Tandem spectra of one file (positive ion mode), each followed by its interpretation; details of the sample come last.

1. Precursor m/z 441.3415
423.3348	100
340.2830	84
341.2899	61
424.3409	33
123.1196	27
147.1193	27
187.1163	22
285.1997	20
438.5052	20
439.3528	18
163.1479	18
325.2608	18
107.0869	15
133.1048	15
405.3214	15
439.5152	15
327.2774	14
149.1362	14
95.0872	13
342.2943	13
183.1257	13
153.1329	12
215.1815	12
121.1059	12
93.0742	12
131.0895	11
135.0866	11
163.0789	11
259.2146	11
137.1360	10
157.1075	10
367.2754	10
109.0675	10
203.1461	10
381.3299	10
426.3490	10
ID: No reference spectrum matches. No confident formula. Precursor loses 2 H2O to 405.3214. Fragments with one fitting formula: 163.1479 C12H19+. Retention 493 s.

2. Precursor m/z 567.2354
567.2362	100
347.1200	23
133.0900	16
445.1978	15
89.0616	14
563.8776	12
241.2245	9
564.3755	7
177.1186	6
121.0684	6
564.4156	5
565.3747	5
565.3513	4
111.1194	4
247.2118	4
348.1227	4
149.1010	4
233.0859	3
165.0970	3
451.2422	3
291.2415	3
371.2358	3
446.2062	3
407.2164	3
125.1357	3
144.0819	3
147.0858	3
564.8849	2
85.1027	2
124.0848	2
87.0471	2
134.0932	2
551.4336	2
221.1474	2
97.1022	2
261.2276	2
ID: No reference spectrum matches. No confident formula. Fragments with one fitting formula: 144.0819 C10H10N+, 97.1022 C7H13+. Retention 425 s.

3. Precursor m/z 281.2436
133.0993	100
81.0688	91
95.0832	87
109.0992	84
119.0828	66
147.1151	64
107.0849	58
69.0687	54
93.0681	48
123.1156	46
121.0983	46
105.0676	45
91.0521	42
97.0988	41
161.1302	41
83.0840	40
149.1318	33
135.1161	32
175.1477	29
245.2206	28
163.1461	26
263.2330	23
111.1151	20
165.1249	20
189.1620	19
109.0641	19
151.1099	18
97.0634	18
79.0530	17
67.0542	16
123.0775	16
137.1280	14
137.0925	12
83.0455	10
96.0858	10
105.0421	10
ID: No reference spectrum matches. No confident formula. Precursor loses H2O to 263.2330. Fragments with one fitting formula: 67.0542 C5H7+. Retention 413 s.

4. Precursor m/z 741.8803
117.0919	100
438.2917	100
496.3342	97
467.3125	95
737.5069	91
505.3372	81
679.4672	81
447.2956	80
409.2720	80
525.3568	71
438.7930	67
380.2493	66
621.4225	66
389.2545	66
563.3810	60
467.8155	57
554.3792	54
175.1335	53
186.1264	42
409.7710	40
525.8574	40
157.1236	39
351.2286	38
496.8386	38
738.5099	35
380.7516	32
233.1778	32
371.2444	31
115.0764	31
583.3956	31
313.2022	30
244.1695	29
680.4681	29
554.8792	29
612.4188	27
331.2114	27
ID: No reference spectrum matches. No confident formula. Fragments with one fitting formula: 117.0919 C6H13O2+, 115.0764 C6H11O2+. Retention 615 s.

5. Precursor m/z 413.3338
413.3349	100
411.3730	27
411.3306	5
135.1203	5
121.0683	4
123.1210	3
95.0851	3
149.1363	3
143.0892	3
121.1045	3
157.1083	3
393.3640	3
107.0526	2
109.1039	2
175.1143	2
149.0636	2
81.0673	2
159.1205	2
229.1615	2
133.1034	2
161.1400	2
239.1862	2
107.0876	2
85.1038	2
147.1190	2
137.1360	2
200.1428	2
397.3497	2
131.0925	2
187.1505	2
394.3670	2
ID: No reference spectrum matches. No confident formula. Fragments with one fitting formula: 161.1400 C6H17N4O+, 157.1083 C6H13N4O+, 95.0851 C7H11+. Retention 480 s.

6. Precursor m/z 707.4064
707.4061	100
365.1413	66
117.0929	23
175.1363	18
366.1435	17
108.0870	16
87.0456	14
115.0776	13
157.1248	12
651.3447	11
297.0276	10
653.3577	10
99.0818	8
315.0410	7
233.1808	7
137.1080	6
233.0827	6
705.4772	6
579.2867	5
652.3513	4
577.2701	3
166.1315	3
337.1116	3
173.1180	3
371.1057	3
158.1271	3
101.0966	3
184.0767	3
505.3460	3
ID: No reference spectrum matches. No confident formula. Precursor loses C4H8 to 651.3447. Fragments with one fitting formula: 137.1080 C8H13N2+. Retention 558 s.

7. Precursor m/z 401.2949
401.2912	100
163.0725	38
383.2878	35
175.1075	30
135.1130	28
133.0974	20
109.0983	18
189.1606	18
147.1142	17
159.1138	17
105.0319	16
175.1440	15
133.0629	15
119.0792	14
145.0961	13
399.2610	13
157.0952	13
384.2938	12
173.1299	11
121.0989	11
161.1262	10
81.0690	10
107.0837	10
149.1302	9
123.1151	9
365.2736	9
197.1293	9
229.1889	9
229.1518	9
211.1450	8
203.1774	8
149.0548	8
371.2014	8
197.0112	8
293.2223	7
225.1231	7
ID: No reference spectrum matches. No confident formula. Precursor loses 2 H2O to 365.2736. Fragments with one fitting formula: 135.1130 C5H15N2O2+, 133.0974 C5H13N2O2+. Retention 394 s.

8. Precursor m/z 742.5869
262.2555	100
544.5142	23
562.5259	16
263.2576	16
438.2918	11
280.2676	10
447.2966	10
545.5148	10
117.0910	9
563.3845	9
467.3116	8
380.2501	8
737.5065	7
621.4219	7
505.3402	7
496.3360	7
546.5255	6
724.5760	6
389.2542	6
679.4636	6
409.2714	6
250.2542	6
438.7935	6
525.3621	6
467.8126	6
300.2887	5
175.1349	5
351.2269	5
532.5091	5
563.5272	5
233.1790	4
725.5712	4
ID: Ion formula C42H80NO9+; adduct and structure open. Retention 604 s.

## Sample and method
Sample origin: Homo sapiens
Mass spectrometer: maXis
Preparation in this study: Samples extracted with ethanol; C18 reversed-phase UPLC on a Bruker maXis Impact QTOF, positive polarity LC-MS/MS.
Material: oral cavity swab
Clinical group: healthy late preterm infant
Method: C18 RP-UPLC maXis Impact positive mode
Keywords: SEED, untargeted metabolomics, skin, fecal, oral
